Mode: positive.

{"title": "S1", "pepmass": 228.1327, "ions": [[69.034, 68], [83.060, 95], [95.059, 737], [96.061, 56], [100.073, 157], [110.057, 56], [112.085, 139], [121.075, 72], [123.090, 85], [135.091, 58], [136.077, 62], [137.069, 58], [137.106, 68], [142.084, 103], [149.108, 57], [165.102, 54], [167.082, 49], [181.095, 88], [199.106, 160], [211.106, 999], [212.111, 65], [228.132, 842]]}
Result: Ranked ion formulas (unconfirmed): C10H18N3O3+ (68% of fragment height). The first would be C10H17N3O3 as [M+H]+. Under C10H18N3O3+: fragment formulas: 211.106 C10H15N2O3+, 199.106 C9H15N2O3+, 181.095 C9H13N2O2+, 142.084 C7H12NO2+, 137.106 C8H13N2+, 137.069 C7H9N2O+, 135.091 C8H11N2+, 123.090 C7H11N2+, 121.075 C7H9N2+, 95.059 C5H7N2+, 83.060 C4H7N2+, 69.034 C4H5O+. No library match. tR 0.2 min.

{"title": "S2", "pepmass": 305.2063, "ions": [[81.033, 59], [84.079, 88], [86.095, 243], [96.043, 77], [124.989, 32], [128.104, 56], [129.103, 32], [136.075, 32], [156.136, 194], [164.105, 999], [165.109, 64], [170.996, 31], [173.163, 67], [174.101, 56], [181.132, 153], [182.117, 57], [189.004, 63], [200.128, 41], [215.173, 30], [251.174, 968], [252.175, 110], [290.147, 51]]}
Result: Neutral losses: 3 H2O to 251.174. Small ions: 86.095 C5H12N+, 84.079 C5H10N+. Ranked ion formulas (unconfirmed): C14H29N2O5+ (63% of fragment height). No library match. tR 0.5 min.

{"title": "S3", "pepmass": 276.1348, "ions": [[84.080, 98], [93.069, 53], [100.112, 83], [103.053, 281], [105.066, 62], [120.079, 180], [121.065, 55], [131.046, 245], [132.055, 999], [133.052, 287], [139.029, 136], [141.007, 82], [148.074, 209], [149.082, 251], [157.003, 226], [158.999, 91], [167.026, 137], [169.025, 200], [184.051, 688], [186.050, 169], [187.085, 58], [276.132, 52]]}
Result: Probably not a sample metabolite as such: calcium adduct ion, CaC10H24N2O4+. (p = 0.52). tR 0.8 min.

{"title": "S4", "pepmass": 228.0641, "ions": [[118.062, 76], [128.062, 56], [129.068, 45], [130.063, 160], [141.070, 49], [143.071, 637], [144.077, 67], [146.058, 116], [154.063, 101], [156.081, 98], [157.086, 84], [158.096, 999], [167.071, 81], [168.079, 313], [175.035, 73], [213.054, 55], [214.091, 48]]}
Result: Neutral losses: C2H2O3 to 154.063. Formula: undetermined. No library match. tR 1.8 min.

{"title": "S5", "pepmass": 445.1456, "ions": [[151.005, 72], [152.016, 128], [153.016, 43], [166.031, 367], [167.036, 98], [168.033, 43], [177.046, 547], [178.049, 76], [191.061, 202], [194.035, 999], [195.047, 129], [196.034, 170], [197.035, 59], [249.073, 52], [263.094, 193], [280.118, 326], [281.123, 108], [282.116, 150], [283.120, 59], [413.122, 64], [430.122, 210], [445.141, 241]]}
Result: [M+H]+ of C22H25ClN4O2S; a weak lead is CS(=O)c1ccccc1C(=N)N1CCN(CCc2cc3c(cc2Cl)NC(=O)C3)CC1 or something close to it. (p = 0.52). tR 1.8 min.
Possible structures for C22H25ClN4O2S [M+H]+ (probability): CS(=O)c1ccccc1C(=N)N1CCN(CCc2cc3c(cc2Cl)NC(=O)C3)CC1, p=36% | not listed, p=64%
Peak formulas, by exact mass: 445.141 precursor | 280.118 C14H19ClN3O+ (C8H7NOS lost) | 249.073 C14H9N4O+ (C8H17ClOS lost) | 196.034 C13H8S+• | 195.047 C10H11O2S+ | 166.031 C8H8NOS+ | 152.016 C7H6NOS+

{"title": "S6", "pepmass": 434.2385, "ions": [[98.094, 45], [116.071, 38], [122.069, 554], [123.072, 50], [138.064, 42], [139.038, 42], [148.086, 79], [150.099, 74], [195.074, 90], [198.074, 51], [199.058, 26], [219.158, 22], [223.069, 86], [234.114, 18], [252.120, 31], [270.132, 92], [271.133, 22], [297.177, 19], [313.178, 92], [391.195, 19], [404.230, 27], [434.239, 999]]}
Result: Best ion formula, uncertain: C21H32N5O5+. Likely class: Diazinanes. (p = 0.59). tR 2.3 min.
Peak formulas, by exact mass: 434.239 precursor | 252.120 C13H18NO4+ (C8H14N4O lost) | 223.069 C10H11N2O4+ | 199.058 C9H11O5+ | 198.074 C9H12NO4+ | 195.074 C9H11N2O3+ | 148.086 C8H10N3+ | 139.038 C7H7O3+ | 138.064 C6H8N3O+ | 122.069 C6H8N3+ | 98.094 C6H12N+

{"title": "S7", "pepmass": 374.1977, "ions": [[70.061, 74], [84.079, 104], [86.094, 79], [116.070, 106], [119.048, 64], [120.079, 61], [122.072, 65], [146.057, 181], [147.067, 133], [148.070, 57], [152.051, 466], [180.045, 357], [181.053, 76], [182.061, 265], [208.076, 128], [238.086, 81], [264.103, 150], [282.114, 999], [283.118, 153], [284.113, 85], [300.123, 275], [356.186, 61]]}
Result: Small ions: 120.079 C8H10N+, 116.070 C5H10NO2+, 86.094 C5H12N+, 84.079 C5H10N+. Formula: undetermined. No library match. tR 2.6 min.

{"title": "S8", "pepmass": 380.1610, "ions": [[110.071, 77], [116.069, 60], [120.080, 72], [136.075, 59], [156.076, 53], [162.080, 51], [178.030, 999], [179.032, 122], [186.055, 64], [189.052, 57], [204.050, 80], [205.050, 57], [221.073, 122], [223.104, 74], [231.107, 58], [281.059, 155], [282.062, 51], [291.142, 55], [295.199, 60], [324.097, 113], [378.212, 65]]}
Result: Neutral losses: C4H8 to 324.097. Small ions: 120.080 C8H10N+, 116.069 C5H10NO2+. Formula: undetermined. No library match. tR 2.6 min.

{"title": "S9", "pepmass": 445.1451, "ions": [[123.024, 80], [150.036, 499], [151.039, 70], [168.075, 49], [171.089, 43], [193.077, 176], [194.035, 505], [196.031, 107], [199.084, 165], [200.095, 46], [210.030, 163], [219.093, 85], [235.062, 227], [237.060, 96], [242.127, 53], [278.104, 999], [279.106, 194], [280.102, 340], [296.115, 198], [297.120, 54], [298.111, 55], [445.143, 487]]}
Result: Likely formula C22H25ClN4O2S ([M+H]+, ion C22H26ClN4O2S+). A better scan would help confirm this. (p = 0.78). tR 2.7 min.
Peak formulas, by exact mass: 445.143 precursor | 298.111 C14H21ClN3S+ (C8H5NO2 lost) | 199.084 C12H11N2O+ | 171.089 C11H11N2+ | 168.075 C7H10N3O2+ | 150.036 C8H8NS+ | 123.024 C7H7S+

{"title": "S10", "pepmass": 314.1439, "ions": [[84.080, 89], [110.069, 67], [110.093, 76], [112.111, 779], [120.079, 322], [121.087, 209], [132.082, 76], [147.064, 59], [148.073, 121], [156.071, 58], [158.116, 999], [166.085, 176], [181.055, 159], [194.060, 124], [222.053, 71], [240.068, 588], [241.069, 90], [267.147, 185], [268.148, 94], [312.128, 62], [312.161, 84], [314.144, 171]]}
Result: Best ion formula, uncertain: C15H24NO4S+. A better scan would help confirm this. (p = 0.78). tR 2.7 min.
Peak formulas, by exact mass: 240.068 C11H14NO3S+ (C4H10O lost) | 181.055 C9H11NOS+• | 166.085 C9H12NO2+ (C6H12O2S lost) | 158.116 C8H16NO2+ (C7H8O2S lost) | 147.064 C6H11O4+ (C9H13NS lost) | 132.082 C6H14NS+ (C9H10O4 lost) | 121.087 C8H11N+• | 120.079 C8H10N+ (C7H14O4S lost) | 112.111 C7H14N+ | 84.080 C5H10N+

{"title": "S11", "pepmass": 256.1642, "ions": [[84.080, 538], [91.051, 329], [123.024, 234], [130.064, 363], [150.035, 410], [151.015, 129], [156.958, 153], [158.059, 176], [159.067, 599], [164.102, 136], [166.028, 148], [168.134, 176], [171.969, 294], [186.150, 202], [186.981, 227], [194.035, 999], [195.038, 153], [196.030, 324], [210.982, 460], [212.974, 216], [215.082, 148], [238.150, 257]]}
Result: Small ions: 84.080 C5H10N+. Formula: undetermined. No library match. tR 2.8 min.

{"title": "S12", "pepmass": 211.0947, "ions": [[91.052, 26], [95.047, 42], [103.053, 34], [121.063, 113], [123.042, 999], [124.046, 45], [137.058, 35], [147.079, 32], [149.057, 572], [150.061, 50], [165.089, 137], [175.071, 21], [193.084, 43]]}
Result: [M+H]+ of C11H14O4; best candidate, uncertain: O=C(O)CCCCc1cc(O)cc(O)c1. (p = 0.59). tR 3.0 min.
Possible structures for C11H14O4 [M+H]+ (probability): O=C(O)CCCCc1cc(O)cc(O)c1, p=59% | 5-34DiHydroxyPhenylValeric acid, O=C(O)CCCCc1ccc(O)c(O)c1, p=6% | not listed, p=35%
Peak formulas, by exact mass: 193.084 C11H13O3+ (H2O lost) | 165.089 C10H13O2+ (CH2O2 lost) | 149.057 C9H9O2+ (C2H6O2 lost) | 123.042 C7H7O2+ (C4H8O2 lost) | 121.063 C8H9O+ (C3H6O3 lost) | 95.047 C6H7O+ (C5H8O3 lost)

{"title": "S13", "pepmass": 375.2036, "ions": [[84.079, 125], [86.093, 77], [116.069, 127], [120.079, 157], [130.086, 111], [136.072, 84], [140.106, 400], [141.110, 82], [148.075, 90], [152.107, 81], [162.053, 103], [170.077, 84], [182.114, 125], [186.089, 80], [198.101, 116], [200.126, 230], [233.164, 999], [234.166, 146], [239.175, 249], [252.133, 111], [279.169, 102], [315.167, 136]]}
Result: Small ions: 152.107 C9H14NO+, 130.086 C6H12NO2+, 120.079 C8H10N+, 116.069 C5H10NO2+, 84.079 C5H10N+. Ranked ion formulas (unconfirmed): C19H27N4O4+ (90% of fragment height). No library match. tR 3.0 min.

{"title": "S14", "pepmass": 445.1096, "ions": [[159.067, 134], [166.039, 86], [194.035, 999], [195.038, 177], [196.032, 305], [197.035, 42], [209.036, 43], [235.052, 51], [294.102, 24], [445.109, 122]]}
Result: Likely formula C21H21ClN4O3S ([M+H]+, ion C21H22ClN4O3S+). Likely class: Benzothiazoles. (p = 0.79). tR 3.0 min.
Possible structures for C21H21ClN4O3S [M+H]+ (probability): O=C1Cc2cc(CCN3CCN(C4=NS(=O)(=O)c5ccccc54)CC3)c(Cl)cc2N1, p=43% | O=C1Cc2cc(CCN3CCN(C4=NS(=O)c5c(O)cccc54)CC3)c(Cl)cc2N1 (in silico), p=3% | not listed, p=54%
Peak formulas, by exact mass: 445.109 precursor | 196.032 C13H8S+• | 159.067 C7H12ClN2+

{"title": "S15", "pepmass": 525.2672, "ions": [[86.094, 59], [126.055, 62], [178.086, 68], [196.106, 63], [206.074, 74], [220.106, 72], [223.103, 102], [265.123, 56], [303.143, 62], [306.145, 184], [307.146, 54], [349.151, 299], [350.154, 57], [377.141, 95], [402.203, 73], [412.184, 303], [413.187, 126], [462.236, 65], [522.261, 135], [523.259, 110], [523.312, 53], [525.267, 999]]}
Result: Small ions: 126.055 C6H8NO2+. Formula: undetermined. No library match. tR 3.1 min.

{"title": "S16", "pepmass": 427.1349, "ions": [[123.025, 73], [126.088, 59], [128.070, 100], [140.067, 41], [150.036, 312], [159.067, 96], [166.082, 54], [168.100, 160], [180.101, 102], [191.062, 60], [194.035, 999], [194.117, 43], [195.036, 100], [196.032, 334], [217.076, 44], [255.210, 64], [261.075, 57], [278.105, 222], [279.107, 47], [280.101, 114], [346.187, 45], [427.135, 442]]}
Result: Best ion formula, uncertain: C22H24ClN4OS+. Likely class: Indoles and derivatives. (p = 0.61). tR 4.2 min.
Possible structures for C22H23ClN4OS [M+H]+ (probability): CSc1ccccc1C(=N)N1C=CN(CCc2cc3c(cc2Cl)NC(=O)C3)CC1 (in silico), p=19% | not listed, p=81%
Peak formulas, by exact mass: 427.135 precursor | 346.187 C22H24N3O+ (ClNS lost) | 196.032 C13H8S+• | 191.062 C10H11N2S+ | 168.100 C7H12N4O+• | 150.036 C8H8NS+ | 123.025 C7H7S+

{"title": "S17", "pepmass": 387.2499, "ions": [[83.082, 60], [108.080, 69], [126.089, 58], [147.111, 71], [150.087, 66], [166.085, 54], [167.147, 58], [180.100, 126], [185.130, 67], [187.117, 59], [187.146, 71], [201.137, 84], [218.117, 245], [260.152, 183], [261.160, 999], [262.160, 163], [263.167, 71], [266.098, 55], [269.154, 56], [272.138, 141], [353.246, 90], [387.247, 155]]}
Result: Best ion formula, uncertain: C24H35O4+. Possibly formed in the source. Some main peaks are unassigned, so the spectrum may be mixed. tR 4.4 min.

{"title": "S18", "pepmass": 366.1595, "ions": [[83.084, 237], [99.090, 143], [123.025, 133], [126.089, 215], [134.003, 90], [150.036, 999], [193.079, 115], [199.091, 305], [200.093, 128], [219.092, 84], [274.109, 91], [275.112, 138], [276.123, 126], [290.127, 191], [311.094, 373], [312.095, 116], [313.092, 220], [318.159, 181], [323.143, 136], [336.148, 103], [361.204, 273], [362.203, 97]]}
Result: Neutral losses: CH2O to 336.148. Small ions: 99.090 C5H11N2+, 83.084 C6H11+. Formula: undetermined. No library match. tR 4.4 min.

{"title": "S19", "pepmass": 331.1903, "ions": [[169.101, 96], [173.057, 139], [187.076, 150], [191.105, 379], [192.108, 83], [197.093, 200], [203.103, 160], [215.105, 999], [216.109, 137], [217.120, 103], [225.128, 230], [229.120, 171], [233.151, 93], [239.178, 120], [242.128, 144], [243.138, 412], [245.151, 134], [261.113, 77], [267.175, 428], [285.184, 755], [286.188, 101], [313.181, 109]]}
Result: [M+H]+ of C20H26O4; best candidate, uncertain: Carnosol, CC(C)c1cc2c(c(O)c1O)C13CCCC(C)(C)C1CC2OC3=O. Likely class: Prenol lipids. (p = 0.63). tR 6.0 min.
Possible structures for C20H26O4 [M+H]+ (probability): Carnosol, CC(C)c1cc2c(c(O)c1O)C13CCCC(C)(C)C1CC2OC3=O, p=63% | CC(C)c1cc2c(c(O)c1O)C1C3CCC(C)(C)C1CC2OC3=O, p=5% | CC(C)c1cc(O)c2c(c1O)C1CC3C(C)(C)CCCC23C(=O)O1, p=4% | CC(C)C1=CC(=O)C2=C(CCC3C(C)(C)CCCC23C(=O)O)C1=O, p=3% | not listed, p=25%
Peak formulas, by exact mass: 285.184 C19H25O2+ (CH2O2 lost) | 245.151 C16H21O2+ (C4H6O2 lost) | 243.138 C16H19O2+ (C4H8O2 lost) | 242.128 C16H18O2+• | 239.178 C18H23+ (C2H4O4 lost) | 233.151 C15H21O2+ (C5H6O2 lost) | 229.120 C15H17O2+ (C5H10O2 lost) | 217.120 C14H17O2+ (C6H10O2 lost) | 215.105 C14H15O2+ (C6H12O2 lost) | 197.093 C14H13O+ (C6H14O3 lost) | 191.105 C12H15O2+ (C8H12O2 lost) | 173.057 C11H9O2+ (C9H18O2 lost)

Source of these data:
Organism: Homo sapiens
Mass spectrometer: maXis
Preparation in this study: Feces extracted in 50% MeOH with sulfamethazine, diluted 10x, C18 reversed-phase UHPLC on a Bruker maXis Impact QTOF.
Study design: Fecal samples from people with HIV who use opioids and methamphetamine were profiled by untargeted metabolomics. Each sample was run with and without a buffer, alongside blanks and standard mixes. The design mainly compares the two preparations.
Method: C18 RP-UHPLC, Bruker maXis Impact
Clinical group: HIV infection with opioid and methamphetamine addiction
Extract: 50% methanol
Treatment: no buffer
Material: feces
Data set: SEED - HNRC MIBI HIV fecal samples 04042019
Tags: CMI, SEED, HIV, fecal, Human
